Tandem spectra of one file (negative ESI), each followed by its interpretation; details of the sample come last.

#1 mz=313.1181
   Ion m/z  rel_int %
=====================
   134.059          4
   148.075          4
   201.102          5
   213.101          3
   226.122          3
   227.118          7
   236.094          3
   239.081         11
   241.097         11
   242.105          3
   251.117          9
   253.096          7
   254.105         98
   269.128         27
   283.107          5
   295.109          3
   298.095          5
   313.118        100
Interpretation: Tentative composition C17H17N2O4-. This scan alone may not settle the call. Eluted at 1.1 min. Energy setting: 30.

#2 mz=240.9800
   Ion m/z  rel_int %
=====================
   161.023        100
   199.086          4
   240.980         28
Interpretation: Likely formula C9H6O6S ([M-H]-, ion C9H5O6S-). (p = 0.79). Eluted at 1.1 min. Energy setting: 30.
Annotated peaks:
  m/z 161.023 C9H5O3- (loss of SO3)
  m/z 240.980 C9H5O6S- (precursor)
Chance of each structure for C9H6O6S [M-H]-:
  Umbelliferone sulfate, O=c1ccc2ccc(OS(=O)(=O)O)cc2o1 0.16
  none of these 0.84

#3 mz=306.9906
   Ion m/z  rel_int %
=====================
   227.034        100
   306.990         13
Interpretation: Likely formula C13H8O7S ([M-H]-, ion C13H7O7S-). (p = 0.72). Eluted at 1.2 min. Energy setting: 30.
Annotated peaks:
  m/z 227.034 C13H7O4- (loss of SO3)
  m/z 306.990 C13H7O7S- (precursor)
Chance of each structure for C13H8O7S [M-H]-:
  Urolithin a 3-sulfate, O=c1oc2cc(OS(=O)(=O)O)ccc2c2ccc(O)cc12 0.12
  none of these 0.88

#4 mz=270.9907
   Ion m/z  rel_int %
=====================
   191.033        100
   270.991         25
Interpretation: The ion is C10H7O7S-. This scan alone may not settle the call. (p = 0.94). Eluted at 1.2 min. Energy setting: 30.
Annotated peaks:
  m/z 191.033 C10H7O4- (loss of SO3)
  m/z 270.991 C10H7O7S- (precursor)

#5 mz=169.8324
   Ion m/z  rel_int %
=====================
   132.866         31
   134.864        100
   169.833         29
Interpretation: Likely inorganic or metal-containing ion. (p = 0.65). Eluted at 1.2 min. Energy setting: 30.

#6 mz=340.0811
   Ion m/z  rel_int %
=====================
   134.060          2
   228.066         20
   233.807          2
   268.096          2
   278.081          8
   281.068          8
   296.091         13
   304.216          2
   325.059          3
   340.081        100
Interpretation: Tentative composition C18H14NO6-. Eluted at 1.3 min. Energy setting: 30.

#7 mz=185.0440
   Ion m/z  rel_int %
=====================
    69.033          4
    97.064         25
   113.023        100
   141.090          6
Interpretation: Likely formula C8H10O5 ([M-H]-, ion C8H9O5-). (p = 0.85). Eluted at 1.3 min. Energy setting: 30.
Annotated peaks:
  m/z 97.064 C6H9O- (loss of C2O4)
  m/z 113.023 C5H5O3- (loss of C3H4O2)
Chance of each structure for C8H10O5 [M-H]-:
  3-(2,6-dioxooxan-3-yl)propanoic acid, O=C(O)CCC1CCC(=O)OC1=O 0.11
  none of these 0.89

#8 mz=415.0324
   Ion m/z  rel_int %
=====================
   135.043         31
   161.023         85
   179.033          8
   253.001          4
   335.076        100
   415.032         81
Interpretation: Tentative composition C16H15O11S-. (p = 0.58). Eluted at 1.3 min. Energy setting: 30.
Annotated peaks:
  m/z 135.043 C8H7O2-
  m/z 161.023 C9H5O3-
  m/z 179.033 C9H7O4-
  m/z 415.032 C16H15O11S- (precursor)
Chance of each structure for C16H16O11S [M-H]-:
  O=C(C=Cc1ccc(O)c(O)c1)OC1CC(C(=O)O)=CC(O)C1OS(=O)(=O)O 0.27
  none of these 0.73

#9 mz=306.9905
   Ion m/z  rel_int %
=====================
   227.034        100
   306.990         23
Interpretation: Likely formula C13H8O7S ([M-H]-, ion C13H7O7S-). (p = 0.72). Eluted at 1.3 min. Energy setting: 30.
Annotated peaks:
  m/z 227.034 C13H7O4- (loss of SO3)
  m/z 306.990 C13H7O7S- (precursor)
Chance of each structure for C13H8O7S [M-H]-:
  Urolithin a 3-sulfate, O=c1oc2cc(OS(=O)(=O)O)ccc2c2ccc(O)cc12 0.12
  none of these 0.88

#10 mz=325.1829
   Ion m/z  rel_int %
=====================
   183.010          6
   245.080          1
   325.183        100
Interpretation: Likely formula C18H30O3S ([M-H]-, ion C18H29O3S-). Class: Benzene and substituted derivatives. This scan alone may not settle the call. (p = 0.84). Eluted at 1.3 min. Energy setting: 30.
Annotated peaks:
  m/z 183.010 C8H7O3S- (loss of C10H22)
  m/z 325.183 C18H29O3S- (precursor)
Chance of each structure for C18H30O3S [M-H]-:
  Dodecylbenzenesulfonic acid, CCCCCCCCCCCCc1ccc(S(=O)(=O)O)cc1 0.30
  4-dodecan-2-ylbenzenesulfonic acid, CCCCCCCCCCC(C)c1ccc(S(=O)(=O)O)cc1 0.08
  4-dodecan-3-ylbenzenesulfonic acid, CCCCCCCCCC(CC)c1ccc(S(=O)(=O)O)cc1 0.06
  4-(4,6,8-trimethylnonan-2-yl)benzenesulfonic acid, CC(C)CC(C)CC(C)CC(C)c1ccc(S(=O)(=O)O)cc1 0.05
  3-dodecylbenzenesulfonic acid, CCCCCCCCCCCCc1cccc(S(=O)(=O)O)c1 0.04
  none of these 0.47

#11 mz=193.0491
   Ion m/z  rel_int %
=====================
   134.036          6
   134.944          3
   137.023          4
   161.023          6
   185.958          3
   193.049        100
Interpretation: [M-H]- of C10H10O4; a weak lead is Methyl caffeate, COC(=O)C=Cc1ccc(O)c(O)c1 or something close to it. (p = 0.52). Eluted at 1.3 min. Energy setting: 30.
Annotated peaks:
  m/z 134.036 C8H6O2-•
  m/z 137.023 C7H5O3- (loss of C3H4O)
  m/z 161.023 C9H5O3- (loss of CH4O)
  m/z 193.049 C10H9O4- (precursor)
Chance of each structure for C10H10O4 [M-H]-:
  Methyl caffeate, COC(=O)C=Cc1ccc(O)c(O)c1 0.41
  none of these 0.59

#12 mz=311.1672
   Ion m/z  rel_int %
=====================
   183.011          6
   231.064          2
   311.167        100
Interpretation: Likely formula C17H28O3S ([M-H]-, ion C17H27O3S-). Class: Benzene and substituted derivatives. This scan alone may not settle the call. (p = 0.93). Eluted at 1.3 min. Energy setting: 30.
Annotated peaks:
  m/z 183.011 C8H7O3S- (loss of C9H20)
  m/z 311.167 C17H27O3S- (precursor)
Chance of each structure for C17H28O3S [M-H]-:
  4-undecan-2-ylbenzenesulfonic acid, CCCCCCCCCC(C)c1ccc(S(=O)(=O)O)cc1 0.17
  none of these 0.83

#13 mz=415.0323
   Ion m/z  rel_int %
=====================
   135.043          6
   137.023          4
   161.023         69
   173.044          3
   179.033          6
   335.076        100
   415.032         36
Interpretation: Tentative composition C16H15O11S-. Eluted at 1.4 min. Energy setting: 30.

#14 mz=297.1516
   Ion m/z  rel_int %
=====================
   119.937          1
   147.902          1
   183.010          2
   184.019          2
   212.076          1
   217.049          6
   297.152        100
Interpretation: Tentative composition C16H25O3S-. This scan alone may not settle the call. Eluted at 1.4 min. Energy setting: 30.

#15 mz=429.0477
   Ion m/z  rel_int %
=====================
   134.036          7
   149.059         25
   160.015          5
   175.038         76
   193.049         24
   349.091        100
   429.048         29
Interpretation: Likely formula C17H18O11S ([M-H]-, ion C17H17O11S-). Class: Cinnamic acids and derivatives. (p = 0.98). Eluted at 1.4 min. Energy setting: 30.
Annotated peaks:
  m/z 149.059 C9H9O2-
  m/z 175.038 C10H7O3-
  m/z 193.049 C10H9O4-
  m/z 429.048 C17H17O11S- (precursor)
Chance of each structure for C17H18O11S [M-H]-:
  COc1cc(C=CC(=O)OC2CC3(O)CC(OC3=O)C2O)ccc1OS(=O)(=O)O (in silico) 0.13
  COc1cc(C=CC(=O)OC2C(O)CC3(O)CC2OC3=O)ccc1OS(=O)(=O)O (in silico) 0.04
  COc1cc(C=CC(=O)OC2CC(C(=O)O)=CC(O)C2OS(=O)(=O)O)ccc1O (in silico) 0.03
  none of these 0.80

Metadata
Source: Homo sapiens
Mass spectrometer: Thermo Q Exactive Plus Orbitrap
Sample metadata: time: time point 12; method: HILIC, negative mode; material: jejunum lumen supernatant; factor: Time point 12
Project: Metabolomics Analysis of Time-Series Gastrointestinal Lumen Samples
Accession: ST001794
